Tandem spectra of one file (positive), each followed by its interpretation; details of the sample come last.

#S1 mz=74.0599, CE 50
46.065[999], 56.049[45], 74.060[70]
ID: Assigned ions: 56.049 C3H6N+, 46.065 C2H8N+. Tentatively Dimethylformamide, CN(C)C=O (C3H7NO, [M+H]+). The spectrum may be mixed. RT = 15.8 min.
Ranked candidates for C3H7NO [M+H]+: Dimethylformamide, CN(C)C=O, p=0.53; N-Methylacetamide, CNC(C)=O, p=0.13; Aminoacetone, CC(=O)CN, p=0.04; Propanamide, CCC(N)=O, p=0.03; something else, p=0.27

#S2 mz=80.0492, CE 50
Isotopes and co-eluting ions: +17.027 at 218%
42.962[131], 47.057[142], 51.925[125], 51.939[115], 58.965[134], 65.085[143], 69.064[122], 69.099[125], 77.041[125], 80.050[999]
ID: The ion is C5H6N+. May be an in-source fragment. Much of the strong signal is not assigned to this ion. RT = 15.8 min

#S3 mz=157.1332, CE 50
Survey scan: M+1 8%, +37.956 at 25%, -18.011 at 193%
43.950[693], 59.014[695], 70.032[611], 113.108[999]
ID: Best ion formula, uncertain: C8H17N2O+. Much of the strong signal is not assigned to this ion. RT = 15.8 min

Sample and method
MS platform: Thermo Orbitrap Exploris 240
Run type: blank
Project: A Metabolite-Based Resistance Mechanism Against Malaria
